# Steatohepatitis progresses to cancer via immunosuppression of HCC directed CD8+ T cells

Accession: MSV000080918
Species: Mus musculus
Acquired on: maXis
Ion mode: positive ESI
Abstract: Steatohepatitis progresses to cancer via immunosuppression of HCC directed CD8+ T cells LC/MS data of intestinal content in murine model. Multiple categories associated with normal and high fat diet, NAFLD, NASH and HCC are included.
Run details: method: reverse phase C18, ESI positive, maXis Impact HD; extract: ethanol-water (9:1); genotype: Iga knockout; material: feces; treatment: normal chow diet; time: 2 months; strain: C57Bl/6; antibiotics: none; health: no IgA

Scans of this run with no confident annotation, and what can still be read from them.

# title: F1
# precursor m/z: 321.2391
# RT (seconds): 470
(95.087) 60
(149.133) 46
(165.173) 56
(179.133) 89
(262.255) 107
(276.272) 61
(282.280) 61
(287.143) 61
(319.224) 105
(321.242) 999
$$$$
Ion formula C20H33O3+; adduct and structure open. This scan alone may not settle the call.

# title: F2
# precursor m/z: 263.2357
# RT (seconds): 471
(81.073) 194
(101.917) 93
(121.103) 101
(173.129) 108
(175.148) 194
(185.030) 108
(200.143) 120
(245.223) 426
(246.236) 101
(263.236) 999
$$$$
Ion formula C18H31O+; adduct and structure open.

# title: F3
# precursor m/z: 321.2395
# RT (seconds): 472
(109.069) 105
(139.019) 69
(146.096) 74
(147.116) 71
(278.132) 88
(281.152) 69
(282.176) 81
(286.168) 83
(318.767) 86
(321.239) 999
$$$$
Ion formula C20H33O3+; adduct and structure open. This scan alone may not settle the call.

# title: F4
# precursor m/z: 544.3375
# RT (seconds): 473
(86.098) 53
(104.108) 284 "C5H14NO+"
(146.982) 62
(339.294) 119
(485.263) 515 "C23H43NaO7P+ (C3H9N lost)"
(486.269) 108
(498.498) 47
(541.324) 55
(541.832) 68
(544.335) 999 "C26H52NNaO7P+ precursor"
$$$$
A weak lead: LPC 18:1, C26H52NO7P, [M+Na]+. Estimated probability 0.63.

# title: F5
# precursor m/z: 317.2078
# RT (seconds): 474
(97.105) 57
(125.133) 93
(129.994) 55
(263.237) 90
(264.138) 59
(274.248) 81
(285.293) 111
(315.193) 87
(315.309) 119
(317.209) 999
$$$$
Best ion formula, uncertain: C20H29O3+. This scan alone may not settle the call.

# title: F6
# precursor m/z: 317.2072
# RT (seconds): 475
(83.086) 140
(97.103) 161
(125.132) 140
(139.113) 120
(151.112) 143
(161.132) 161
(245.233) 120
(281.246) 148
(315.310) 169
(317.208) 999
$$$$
Ion formula C18H30NaO3+; adduct and structure open. Another ion of the same compound would help confirm this.

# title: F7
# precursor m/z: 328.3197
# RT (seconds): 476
(121.100) 55 "C9H13+"
(250.247) 32
(280.298) 110 "C19H38N+ (CH4O2 lost)"
(281.303) 33
(292.301) 130 "C20H38N+ (2 H2O lost)"
(310.308) 999 "C20H40NO+ (H2O lost)"
(311.313) 170
(312.255) 140
(313.249) 37
(328.318) 167
$$$$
Ion C20H42NO2+, likely [M+H]+ of C20H41NO2; structure open. Estimated probability 0.86.

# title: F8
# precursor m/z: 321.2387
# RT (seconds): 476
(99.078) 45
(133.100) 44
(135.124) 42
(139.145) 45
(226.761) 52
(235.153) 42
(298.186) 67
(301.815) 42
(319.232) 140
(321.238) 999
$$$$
Best ion formula, uncertain: C20H33O3+. This scan alone may not settle the call.

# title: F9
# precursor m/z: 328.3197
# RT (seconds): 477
(76.040) 77 "C2H6NO2+"
(250.254) 43 "C17H32N+ (C3H10O2 lost)"
(280.294) 99
(292.292) 44
(310.310) 999 "C20H40NO+ (H2O lost)"
(311.310) 239
(312.254) 55
(312.286) 60 "C19H38NO2+ (CH4 lost)"
(326.268) 42
(328.321) 109 "C20H42NO2+ precursor"
$$$$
Ion C20H42NO2+, likely [M+H]+ of C20H41NO2; structure open. Estimated probability 0.80.

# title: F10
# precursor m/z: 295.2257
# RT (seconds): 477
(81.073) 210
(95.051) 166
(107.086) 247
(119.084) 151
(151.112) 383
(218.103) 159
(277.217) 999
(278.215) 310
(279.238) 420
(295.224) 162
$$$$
Ion formula C18H31O3+; adduct and structure open.

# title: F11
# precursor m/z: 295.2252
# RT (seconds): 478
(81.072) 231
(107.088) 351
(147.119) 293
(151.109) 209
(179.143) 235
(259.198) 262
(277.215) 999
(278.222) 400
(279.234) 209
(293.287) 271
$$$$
Ion formula C18H31O3+; adduct and structure open. Much of the strong signal is not assigned to this ion.

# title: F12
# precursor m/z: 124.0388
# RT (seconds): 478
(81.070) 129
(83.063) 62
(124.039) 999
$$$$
Ion formula C6H6NO2+; adduct and structure open. This scan alone may not settle the call.

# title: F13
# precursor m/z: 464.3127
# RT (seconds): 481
(155.008) 21 "C3H8O5P+"
(173.021) 26
(292.299) 233 "C20H38N+"
(293.305) 37
(310.308) 105 "C20H40NO+"
(327.288) 40 "C20H39O3+"
(390.277) 30 "C20H41NO4P+ (C3H6O2 lost)"
(446.301) 41 "C23H45NO5P+ (H2O lost)"
(450.297) 13 "C22H45NO6P+ (CH2 lost)"
(464.313) 999 "C23H47NO6P+ precursor"
$$$$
A weak lead: LPE O-18:2, C23H46NO6P, [M+H]+. Estimated probability 0.56.

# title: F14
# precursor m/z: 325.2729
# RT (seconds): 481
(83.086) 524 "C6H11+"
(95.086) 999 "C7H11+"
(107.087) 333
(109.101) 745 "C8H13+"
(123.116) 400 "C9H15+"
(135.115) 412 "C10H15+"
(137.131) 425 "C10H17+"
(279.229) 524 "C18H31O2+ (C2H6O lost)"
(310.313) 845
(325.273) 541 "C20H37O3+ precursor"
$$$$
Best ion formula, uncertain: C20H37O3+. Estimated probability 0.83.

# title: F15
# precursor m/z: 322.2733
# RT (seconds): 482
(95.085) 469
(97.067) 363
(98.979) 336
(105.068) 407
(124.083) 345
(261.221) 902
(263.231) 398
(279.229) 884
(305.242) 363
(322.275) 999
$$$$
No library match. Candidate ion formulas, none certain: C20H36NO2+ (40% of fragment height). By mass alone: 95.085 C7H11+.
